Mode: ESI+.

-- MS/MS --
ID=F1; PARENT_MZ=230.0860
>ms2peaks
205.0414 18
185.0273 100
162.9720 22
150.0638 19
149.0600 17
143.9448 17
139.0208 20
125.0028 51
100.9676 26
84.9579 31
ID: Losses from the precursor: C2H7N to 185.0273. RT = 2.1 min

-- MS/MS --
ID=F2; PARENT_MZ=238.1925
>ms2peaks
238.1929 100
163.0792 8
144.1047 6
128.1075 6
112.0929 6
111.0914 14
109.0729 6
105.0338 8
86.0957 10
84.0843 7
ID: Small ions: 128.1075 C7H14NO+, 111.0914 C6H11N2+. RT = 2.7 min

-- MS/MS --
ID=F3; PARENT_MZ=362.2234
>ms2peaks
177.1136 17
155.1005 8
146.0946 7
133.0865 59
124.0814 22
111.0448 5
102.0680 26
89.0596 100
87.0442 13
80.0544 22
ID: Small ions: 133.0865 C6H13O3+, 89.0596 C4H9O2+, 87.0442 C4H7O2+. Often a marker: 133.0865 (polyethylene glycol unit), 89.0596 (polyethylene glycol unit); isomers are possible. RT = 2.9 min

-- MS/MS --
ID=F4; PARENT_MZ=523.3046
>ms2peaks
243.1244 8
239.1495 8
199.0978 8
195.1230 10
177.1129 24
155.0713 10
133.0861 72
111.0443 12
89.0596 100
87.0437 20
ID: Formula candidates: C25H48O9P+, score 0.63; C27H43N2O8+, score 0.10. Top candidate: [M+H]+ of C25H47O9P. Assuming C25H48O9P+: fragment formulas: 243.1244 C12H19O5+, 239.1495 C10H23O6+, 199.0978 C10H15O4+, 195.1230 C8H19O5+, 177.1129 C8H17O4+, 155.0713 C8H11O3+, 133.0861 C6H13O3+, 111.0443 C6H7O2+, 89.0596 C4H9O2+, 87.0437 C4H7O2+. RT = 2.9 min

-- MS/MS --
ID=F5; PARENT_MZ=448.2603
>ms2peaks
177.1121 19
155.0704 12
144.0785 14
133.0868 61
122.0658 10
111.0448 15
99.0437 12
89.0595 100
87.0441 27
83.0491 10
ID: Small ions: 133.0868 C6H13O3+, 111.0448 C6H7O2+, 89.0595 C4H9O2+, 87.0441 C4H7O2+. Often a marker: 133.0868 (polyethylene glycol unit), 89.0595 (polyethylene glycol unit); isomers are possible. RT = 3.0 min

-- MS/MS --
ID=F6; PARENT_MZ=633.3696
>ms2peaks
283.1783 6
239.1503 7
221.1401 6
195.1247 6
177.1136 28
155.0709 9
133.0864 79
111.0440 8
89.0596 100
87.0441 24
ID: Small ions: 155.0709 C8H11O3+, 133.0864 C6H13O3+, 89.0596 C4H9O2+, 87.0441 C4H7O2+. Often a marker: 133.0864 (polyethylene glycol unit), 89.0596 (polyethylene glycol unit); isomers are possible. RT = 3.0 min

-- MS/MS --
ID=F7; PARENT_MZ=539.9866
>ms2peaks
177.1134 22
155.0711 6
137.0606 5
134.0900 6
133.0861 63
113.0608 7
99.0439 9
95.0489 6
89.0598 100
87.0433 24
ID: Small ions: 155.0711 C8H11O3+, 113.0608 C6H9O2+, 89.0598 C4H9O2+. Often a marker: 89.0598 (polyethylene glycol unit); isomers are possible. RT = 3.1 min

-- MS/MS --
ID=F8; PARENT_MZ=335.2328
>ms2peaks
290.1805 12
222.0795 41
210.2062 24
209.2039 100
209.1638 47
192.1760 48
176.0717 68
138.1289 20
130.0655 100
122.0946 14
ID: Small ions: 138.1289 C9H16N+, 130.0655 C9H8N+. Often a marker: 130.0655 (indole methylene); isomers are possible. RT = 3.3 min

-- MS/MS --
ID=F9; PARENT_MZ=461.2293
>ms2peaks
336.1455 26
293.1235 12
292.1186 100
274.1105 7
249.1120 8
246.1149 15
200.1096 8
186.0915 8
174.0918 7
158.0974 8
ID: Ion formula probably C24H33N2O7+. Confidence 0.53. RT = 3.3 min.
Fragment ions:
  336.1455 = C17H22NO6+ (loss of C7H11NO)
  292.1186 = C15H18NO5+ (loss of C9H15NO2)
  249.1120 = C14H17O4+
  246.1149 = C17H14N2+•
  186.0915 = C12H12NO+
  174.0918 = C11H12NO+
  158.0974 = C11H12N+

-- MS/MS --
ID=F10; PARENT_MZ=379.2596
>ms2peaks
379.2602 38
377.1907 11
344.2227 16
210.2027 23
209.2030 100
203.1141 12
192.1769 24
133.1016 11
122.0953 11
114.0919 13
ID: Losses from the precursor: H2O + NH3 to 344.2227. Small ions: 133.1016 C10H13+, 114.0919 C6H12NO+. RT = 3.3 min

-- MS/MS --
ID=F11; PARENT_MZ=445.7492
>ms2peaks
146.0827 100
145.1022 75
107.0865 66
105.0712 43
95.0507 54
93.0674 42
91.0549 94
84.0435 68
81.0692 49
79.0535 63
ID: Small ions: 145.1022 C11H13+, 107.0865 C8H11+, 91.0549 C7H7+. Often a marker: 91.0549 (benzyl or tropylium); isomers are possible. RT = 3.5 min

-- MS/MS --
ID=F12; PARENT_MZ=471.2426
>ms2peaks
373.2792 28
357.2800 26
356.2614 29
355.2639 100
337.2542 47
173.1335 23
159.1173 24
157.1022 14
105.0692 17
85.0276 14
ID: Ion formula probably C24H39O7S+. A better scan would help confirm this. RT = 4.3 min

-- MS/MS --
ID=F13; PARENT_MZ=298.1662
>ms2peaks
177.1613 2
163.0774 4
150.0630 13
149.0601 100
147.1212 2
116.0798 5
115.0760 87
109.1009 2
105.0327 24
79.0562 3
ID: Ion formula probably C15H24NO5+. This ion alone may not settle the call. Confidence 0.83. RT = 4.4 min.
Fragment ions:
  149.0601 = C9H9O2+ (loss of C6H15NO3)
  115.0760 = C6H11O2+ (loss of C9H13NO3)

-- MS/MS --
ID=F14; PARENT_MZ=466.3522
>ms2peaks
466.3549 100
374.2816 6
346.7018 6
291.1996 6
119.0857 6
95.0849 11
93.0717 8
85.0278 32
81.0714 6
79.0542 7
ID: Ion formula probably C27H48NO5+. A better scan would help confirm this. RT = 4.9 min

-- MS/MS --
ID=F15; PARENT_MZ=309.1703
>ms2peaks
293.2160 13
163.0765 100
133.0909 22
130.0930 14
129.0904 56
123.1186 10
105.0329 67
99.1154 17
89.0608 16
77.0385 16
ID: Ion C17H25O5+, likely [M+H]+ of C17H24O5; structure open. Likely class: Benzene and substituted derivatives. Confidence 0.79. RT = 5.2 min.
Structure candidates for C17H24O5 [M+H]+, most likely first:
  CCCC(=O)OC(C)COCC(C)OC(=O)c1ccccc1 (in silico), p=11%
  something else, p=89%
Fragment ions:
  163.0765 = C10H11O2+ (loss of C7H14O3)
  105.0329 = C7H5O+
  77.0385 = C6H5+

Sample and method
Organism or sample type: Homo sapiens
Instrument: maXis
Recent antibiotic use: <1 month
Extract: ethanol extraction
Clinical group: rotavirus vaccine non-responder
Material: stool
Study: CMI - UVA Fecal Metabolomics 10.11.2018
